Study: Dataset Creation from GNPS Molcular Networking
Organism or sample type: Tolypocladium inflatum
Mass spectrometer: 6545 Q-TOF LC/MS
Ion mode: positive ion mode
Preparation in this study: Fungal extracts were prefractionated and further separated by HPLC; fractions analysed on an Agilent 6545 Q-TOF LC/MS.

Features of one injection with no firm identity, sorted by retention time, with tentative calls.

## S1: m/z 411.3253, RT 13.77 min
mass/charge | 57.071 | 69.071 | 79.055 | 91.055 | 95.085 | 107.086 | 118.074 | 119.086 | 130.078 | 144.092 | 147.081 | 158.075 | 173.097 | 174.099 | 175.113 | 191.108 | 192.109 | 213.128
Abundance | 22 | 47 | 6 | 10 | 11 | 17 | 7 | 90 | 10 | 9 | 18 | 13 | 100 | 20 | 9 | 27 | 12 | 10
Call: The ion is C28H43O2+. A better scan would help confirm this. (p = 0.95).
Assigned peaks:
  173.097 C12H13O+
  147.081 C10H11O+
  130.078 C10H10+•
  119.086 C9H11+
  107.086 C8H11+
  95.085 C7H11+
  69.071 C5H9+

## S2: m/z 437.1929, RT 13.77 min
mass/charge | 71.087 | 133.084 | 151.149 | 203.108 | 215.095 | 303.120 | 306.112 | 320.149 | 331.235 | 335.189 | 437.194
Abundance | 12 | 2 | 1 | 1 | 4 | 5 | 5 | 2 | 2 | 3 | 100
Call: Best ion formula, uncertain: C24H30NaO6+. This ion alone may not settle the call.

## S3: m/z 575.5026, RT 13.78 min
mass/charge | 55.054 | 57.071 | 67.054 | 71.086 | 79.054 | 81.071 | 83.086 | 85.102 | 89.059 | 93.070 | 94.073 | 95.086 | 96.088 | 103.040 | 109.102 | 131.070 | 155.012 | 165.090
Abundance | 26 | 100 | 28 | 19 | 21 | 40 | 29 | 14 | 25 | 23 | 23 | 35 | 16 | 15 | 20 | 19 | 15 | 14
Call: Best ion formula, uncertain: C37H67O4+. (p = 0.55).
Assigned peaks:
  165.090 C10H13O2+
  131.070 C6H11O3+
  109.102 C8H13+
  95.086 C7H11+
  93.070 C7H9+
  85.102 C6H13+
  83.086 C6H11+
  79.054 C6H7+
  71.086 C5H11+
  67.054 C5H7+
  55.054 C4H7+

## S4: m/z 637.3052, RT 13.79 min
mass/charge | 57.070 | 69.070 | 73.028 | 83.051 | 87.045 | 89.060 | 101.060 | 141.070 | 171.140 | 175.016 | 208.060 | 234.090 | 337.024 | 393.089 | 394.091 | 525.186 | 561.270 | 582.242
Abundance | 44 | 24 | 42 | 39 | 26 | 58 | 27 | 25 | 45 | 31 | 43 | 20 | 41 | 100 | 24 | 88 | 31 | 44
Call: Tentatively CC(C)c1c(C(=O)Nc2ccccc2)c(-c2ccccc2)c(-c2ccc(F)cc2)n1CCC(O)CC(O)CC(=O)OC(C)(C)C (C37H43FN2O5, [M+Na]+). A better scan would help confirm this. (p = 0.62).
Chance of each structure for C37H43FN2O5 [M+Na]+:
  CC(C)c1c(C(=O)Nc2ccccc2)c(-c2ccccc2)c(-c2ccc(F)cc2)n1CCC(O)CC(O)CC(=O)OC(C)(C)C: 0.62
  none of these: 0.38
Assigned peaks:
  393.089 C24H15FNaO3+
  234.090 C11H14FNNaO2+
  208.060 C10H10NO4+
  101.060 C5H9O2+
  73.028 C3H5O2+
  69.070 C5H9+
  57.070 C4H9+

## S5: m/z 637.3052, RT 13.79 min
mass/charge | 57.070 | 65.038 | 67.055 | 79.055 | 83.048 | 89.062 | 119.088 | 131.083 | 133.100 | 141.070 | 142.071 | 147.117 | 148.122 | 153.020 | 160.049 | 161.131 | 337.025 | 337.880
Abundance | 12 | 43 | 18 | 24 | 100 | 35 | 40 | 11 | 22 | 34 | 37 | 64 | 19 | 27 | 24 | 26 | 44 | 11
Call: Tentatively CC(C)c1c(C(=O)Nc2ccccc2)c(-c2ccccc2)c(-c2ccc(F)cc2)n1CCC(O)CC(O)CC(=O)OC(C)(C)C (C37H43FN2O5, [M+Na]+). A better scan would help confirm this. (p = 0.64).
Chance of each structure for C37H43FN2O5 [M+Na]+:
  CC(C)c1c(C(=O)Nc2ccccc2)c(-c2ccccc2)c(-c2ccc(F)cc2)n1CCC(O)CC(O)CC(=O)OC(C)(C)C: 0.64
  none of these: 0.36
Assigned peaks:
  147.117 C11H15+
  119.088 C6H12FO+
  83.048 C5H7O+
  67.055 C5H7+
  65.038 C5H5+
  57.070 C4H9+

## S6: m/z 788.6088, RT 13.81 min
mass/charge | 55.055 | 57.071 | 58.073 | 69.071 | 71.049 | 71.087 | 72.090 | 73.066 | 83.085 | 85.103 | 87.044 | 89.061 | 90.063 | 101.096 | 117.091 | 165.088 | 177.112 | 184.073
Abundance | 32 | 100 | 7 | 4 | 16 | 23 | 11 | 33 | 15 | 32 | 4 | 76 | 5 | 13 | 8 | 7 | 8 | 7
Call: Tentatively CCCCCCCCCCCCCCCCOCCOCCOCCOCCOCCOCCOCCOCCOCCOCCOCCOCCO or a related isomer (C40H82O13, [M+NH4]+). A better scan would help confirm this. (p = 0.52).
Chance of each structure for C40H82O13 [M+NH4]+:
  CCCCCCCCCCCCCCCCOCCOCCOCCOCCOCCOCCOCCOCCOCCOCCOCCOCCO: 0.52
  none of these: 0.48
Assigned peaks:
  177.112 C8H17O4+
  117.091 C6H13O2+
  101.096 C6H13O+
  83.085 C6H11+
  71.049 C4H7O+
  57.071 C4H9+
  55.055 C4H7+

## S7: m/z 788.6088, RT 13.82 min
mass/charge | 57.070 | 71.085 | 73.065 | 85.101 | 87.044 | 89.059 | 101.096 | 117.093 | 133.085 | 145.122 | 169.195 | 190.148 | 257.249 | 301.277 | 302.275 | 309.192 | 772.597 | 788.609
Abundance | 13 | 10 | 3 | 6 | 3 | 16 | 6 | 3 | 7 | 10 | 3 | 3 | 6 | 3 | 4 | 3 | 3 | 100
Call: Ion C40H86NO13+, likely [M+NH4]+ of C40H82O13; structure open. Class: Organooxygen compounds. (p = 0.74).
Chance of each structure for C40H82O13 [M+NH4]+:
  CCCCCCCCCCCCCCCCOCCOCCOCCOCCOCCOCCOCCOCCOCCOCCOCCOCCO: 0.38
  CCCCCCCCCCCCOCCOCCOCCOCCOCCOCCOCCOCCOCCOCCOCCOCCOCCCC: 0.12
  none of these: 0.50
Assigned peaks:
  788.609 C40H86NO13+ (precursor)
  169.195 C12H25+
  145.122 C8H17O2+
  133.085 C6H13O3+
  101.096 C6H13O+
  89.059 C4H9O2+
  87.044 C4H7O2+
  85.101 C6H13+
  73.065 C4H9O+
  71.085 C5H11+
  57.070 C4H9+

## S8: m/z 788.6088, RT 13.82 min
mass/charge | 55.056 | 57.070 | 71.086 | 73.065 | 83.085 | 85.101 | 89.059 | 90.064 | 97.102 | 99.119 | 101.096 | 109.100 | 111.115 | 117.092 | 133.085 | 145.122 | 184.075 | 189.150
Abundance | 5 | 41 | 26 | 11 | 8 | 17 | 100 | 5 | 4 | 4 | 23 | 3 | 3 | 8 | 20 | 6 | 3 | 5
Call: Tentatively CCCCCCCCCCCCCCCCOCCOCCOCCOCCOCCOCCOCCOCCOCCOCCOCCOCCO or a related isomer (C40H82O13, [M+NH4]+). (p = 0.51).
Chance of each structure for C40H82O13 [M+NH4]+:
  CCCCCCCCCCCCCCCCOCCOCCOCCOCCOCCOCCOCCOCCOCCOCCOCCOCCO: 0.51
  CCCCCCCCCCCCC(CC)COCCOCCOCCOCCOCCOCCOCCOCCOCCOCCOCCOCCO: 0.03
  none of these: 0.46
Assigned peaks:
  145.122 C8H17O2+
  101.096 C6H13O+
  89.059 C4H9O2+
  85.101 C6H13+
  83.085 C6H11+
  73.065 C4H9O+
  71.086 C5H11+
  57.070 C4H9+

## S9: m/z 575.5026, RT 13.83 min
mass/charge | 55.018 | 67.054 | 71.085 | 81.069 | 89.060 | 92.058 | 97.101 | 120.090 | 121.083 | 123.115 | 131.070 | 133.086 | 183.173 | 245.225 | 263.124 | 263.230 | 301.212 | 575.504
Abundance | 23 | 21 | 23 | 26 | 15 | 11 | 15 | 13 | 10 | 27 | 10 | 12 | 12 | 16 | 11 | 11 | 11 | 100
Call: Best ion formula, uncertain: C37H67O4+. (p = 0.86).
Assigned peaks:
  575.504 C37H67O4+ (precursor)
  245.225 C18H29+
  183.173 C12H23O+
  131.070 C6H11O3+
  97.101 C7H13+
  81.069 C6H9+
  71.085 C5H11+
  67.054 C5H7+
  55.018 C3H3O+

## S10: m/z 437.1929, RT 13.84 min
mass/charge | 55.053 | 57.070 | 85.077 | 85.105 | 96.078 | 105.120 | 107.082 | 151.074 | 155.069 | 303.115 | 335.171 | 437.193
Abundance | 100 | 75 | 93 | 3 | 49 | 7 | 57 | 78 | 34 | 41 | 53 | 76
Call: Best ion formula, uncertain: C24H30NaO6+. A better scan would help confirm this.

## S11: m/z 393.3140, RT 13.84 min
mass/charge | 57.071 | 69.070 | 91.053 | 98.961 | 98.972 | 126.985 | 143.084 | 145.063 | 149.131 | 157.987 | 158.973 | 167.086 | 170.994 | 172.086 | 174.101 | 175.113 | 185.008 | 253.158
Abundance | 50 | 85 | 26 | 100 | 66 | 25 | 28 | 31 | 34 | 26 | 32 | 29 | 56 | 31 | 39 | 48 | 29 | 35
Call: Best ion formula, uncertain: C28H41O+. This ion alone may not settle the call. Some main peaks are unassigned, so the spectrum may be mixed.

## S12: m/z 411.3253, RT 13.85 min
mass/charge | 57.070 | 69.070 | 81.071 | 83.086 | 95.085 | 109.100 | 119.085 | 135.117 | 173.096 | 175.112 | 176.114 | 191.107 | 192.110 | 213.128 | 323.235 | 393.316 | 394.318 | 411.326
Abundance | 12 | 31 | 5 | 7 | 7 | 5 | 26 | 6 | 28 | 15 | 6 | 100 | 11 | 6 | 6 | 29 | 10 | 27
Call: Ion C28H43O2+, likely [M+H]+ of C28H42O2; structure open. (p = 0.80).
Chance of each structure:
  C=C(CCC(C)C1CCC2C3=C(CCC21C)C1(C)CCC(O)CC1=CC3=O)C(C)C as [M+H]+ (in silico): 0.12
  Ergosterol peroxide, CC(C)C(C)C=CC(C)C1CCC2C1(C)CCC1C23C=CC2(CC(O)CCC12C)OO3 as [M+H-H2O]+: 0.03
  none of these: 0.85
Assigned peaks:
  411.326 C28H43O2+ (precursor)
  191.107 C12H15O2+
  175.112 C12H15O+
  173.096 C12H13O+
  135.117 C10H15+
  119.085 C9H11+
  109.100 C8H13+
  95.085 C7H11+
  83.086 C6H11+
  81.071 C6H9+
  69.070 C5H9+
  57.070 C4H9+

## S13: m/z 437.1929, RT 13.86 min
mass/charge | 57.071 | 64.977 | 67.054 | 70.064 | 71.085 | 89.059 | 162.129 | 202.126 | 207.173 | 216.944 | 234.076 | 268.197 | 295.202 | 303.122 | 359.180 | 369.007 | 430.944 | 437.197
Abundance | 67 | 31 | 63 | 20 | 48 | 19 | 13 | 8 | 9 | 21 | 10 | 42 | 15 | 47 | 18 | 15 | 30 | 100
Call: Low-mass fragments fit 71.085 C5H11+, 67.054 C5H7+. No formula scored well. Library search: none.

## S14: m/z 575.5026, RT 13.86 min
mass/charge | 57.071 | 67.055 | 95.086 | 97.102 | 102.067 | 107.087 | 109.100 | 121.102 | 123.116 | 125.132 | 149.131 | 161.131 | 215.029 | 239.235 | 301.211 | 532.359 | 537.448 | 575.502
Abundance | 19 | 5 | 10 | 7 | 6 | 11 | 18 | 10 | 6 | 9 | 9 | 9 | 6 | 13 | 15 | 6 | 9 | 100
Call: Best ion formula, uncertain: C37H67O4+.

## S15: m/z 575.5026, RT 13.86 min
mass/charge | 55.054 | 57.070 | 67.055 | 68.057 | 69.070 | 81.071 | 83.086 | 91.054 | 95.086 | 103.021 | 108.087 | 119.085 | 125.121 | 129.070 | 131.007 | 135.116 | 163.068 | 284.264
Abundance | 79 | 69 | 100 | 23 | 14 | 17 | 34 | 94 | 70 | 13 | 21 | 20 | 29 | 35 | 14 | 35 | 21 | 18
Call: Best ion formula, uncertain: C37H67O4+. (p = 0.73).
Assigned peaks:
  135.116 C10H15+
  129.070 C10H9+
  119.085 C9H11+
  95.086 C7H11+
  91.054 C7H7+
  83.086 C6H11+
  69.070 C5H9+
  67.055 C5H7+
  57.070 C4H9+
  55.054 C4H7+
